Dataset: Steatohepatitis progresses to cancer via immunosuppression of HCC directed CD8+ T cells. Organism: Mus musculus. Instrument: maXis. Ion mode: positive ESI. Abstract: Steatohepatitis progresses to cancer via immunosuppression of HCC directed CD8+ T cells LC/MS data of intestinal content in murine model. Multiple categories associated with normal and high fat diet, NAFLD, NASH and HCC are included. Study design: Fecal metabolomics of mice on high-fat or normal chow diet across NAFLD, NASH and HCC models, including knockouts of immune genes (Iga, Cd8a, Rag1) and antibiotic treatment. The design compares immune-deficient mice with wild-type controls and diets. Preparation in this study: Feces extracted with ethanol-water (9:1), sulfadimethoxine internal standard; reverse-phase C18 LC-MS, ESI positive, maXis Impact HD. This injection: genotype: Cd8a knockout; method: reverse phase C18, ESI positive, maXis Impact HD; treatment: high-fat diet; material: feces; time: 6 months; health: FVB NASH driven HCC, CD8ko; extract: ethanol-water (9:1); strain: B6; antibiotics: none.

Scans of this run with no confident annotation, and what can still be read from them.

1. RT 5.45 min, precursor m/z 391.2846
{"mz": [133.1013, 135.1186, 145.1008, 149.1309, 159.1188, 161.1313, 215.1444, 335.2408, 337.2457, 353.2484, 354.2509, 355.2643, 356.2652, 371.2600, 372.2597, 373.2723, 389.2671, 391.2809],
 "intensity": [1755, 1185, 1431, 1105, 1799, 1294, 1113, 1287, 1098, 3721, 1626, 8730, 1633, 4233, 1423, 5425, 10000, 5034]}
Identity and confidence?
Precursor loses H2O to 373.2723, 2 H2O to 355.2643. Ranked ion formulas (unconfirmed): C24H39O4+ (70% of fragment height). Under C24H39O4+: fragments: 373.2723 C24H37O3+, 355.2643 C24H35O2+, 215.1444 C15H19O+, 159.1188 C12H15+, 145.1008 C11H13+, 135.1186 C10H15+, 133.1013 C10H13+. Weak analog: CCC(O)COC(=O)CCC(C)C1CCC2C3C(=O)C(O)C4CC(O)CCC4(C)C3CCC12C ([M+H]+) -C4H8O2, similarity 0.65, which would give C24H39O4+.

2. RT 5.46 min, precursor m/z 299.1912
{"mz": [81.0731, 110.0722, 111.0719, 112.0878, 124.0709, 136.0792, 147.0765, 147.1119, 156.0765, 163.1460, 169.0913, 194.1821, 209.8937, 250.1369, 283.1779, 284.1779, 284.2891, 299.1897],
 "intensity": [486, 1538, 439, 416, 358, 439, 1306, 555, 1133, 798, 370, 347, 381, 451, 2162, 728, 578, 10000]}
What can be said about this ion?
By mass alone: 147.1119 C6H15N2O2+.

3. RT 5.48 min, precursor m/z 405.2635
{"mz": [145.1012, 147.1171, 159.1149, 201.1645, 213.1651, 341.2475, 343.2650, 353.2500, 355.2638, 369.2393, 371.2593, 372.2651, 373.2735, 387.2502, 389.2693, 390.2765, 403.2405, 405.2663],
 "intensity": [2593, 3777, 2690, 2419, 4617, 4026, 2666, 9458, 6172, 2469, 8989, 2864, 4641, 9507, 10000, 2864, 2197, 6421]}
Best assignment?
Tentative composition C24H37O5+.

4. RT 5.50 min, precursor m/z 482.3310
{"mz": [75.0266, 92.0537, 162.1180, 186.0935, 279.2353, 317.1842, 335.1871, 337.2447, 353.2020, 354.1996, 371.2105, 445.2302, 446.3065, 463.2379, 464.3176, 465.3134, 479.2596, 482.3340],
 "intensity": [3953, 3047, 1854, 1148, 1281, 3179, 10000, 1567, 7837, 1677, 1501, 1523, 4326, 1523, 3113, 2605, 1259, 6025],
 "annotation": ["C3H7S+", "C3H10NS+", "", "C12H12NO+", "C18H31O2+", "", "", "", "", "", "", "", "C27H44NO2S+ loss of 2 H2O", "", "C27H46NO3S+ loss of H2O", "", "", "C27H48NO4S+ precursor"]}
Which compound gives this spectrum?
Composition C27H48NO4S+; not identified further. Class: Steroids and steroid derivatives. A better scan would help confirm this. Estimated probability 0.98.

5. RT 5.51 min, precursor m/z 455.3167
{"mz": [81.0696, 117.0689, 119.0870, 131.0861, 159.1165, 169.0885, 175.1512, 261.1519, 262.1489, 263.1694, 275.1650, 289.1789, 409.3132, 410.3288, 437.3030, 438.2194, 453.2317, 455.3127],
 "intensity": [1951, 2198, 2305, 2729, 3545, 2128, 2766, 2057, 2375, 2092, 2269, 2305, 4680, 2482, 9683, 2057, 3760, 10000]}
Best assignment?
Tentative composition C29H43O4+.

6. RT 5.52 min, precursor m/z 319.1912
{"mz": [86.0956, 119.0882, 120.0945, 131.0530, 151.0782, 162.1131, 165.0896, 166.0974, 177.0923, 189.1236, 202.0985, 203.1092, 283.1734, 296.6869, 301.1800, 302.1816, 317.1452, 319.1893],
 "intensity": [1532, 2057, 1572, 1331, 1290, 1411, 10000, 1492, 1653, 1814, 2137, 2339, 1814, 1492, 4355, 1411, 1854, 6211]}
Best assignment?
Precursor loses H2O to 301.1800. By mass alone: 86.0956 C5H12N+.

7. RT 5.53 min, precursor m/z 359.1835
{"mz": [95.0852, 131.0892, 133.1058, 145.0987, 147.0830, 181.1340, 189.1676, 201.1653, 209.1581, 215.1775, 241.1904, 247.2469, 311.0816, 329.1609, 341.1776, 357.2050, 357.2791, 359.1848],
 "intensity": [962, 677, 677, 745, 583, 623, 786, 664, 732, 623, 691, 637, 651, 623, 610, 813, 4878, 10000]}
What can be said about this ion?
Tentative composition C19H28NaO5+. Another ion of the same compound would help confirm this.

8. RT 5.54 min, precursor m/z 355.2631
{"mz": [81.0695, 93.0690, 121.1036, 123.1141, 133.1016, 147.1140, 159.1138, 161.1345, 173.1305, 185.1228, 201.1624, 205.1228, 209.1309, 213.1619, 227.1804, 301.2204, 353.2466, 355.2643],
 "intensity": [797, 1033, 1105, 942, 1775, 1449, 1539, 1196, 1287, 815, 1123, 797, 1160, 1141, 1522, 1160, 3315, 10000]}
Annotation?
Tentative composition C24H35O2+. Possibly formed in the source.
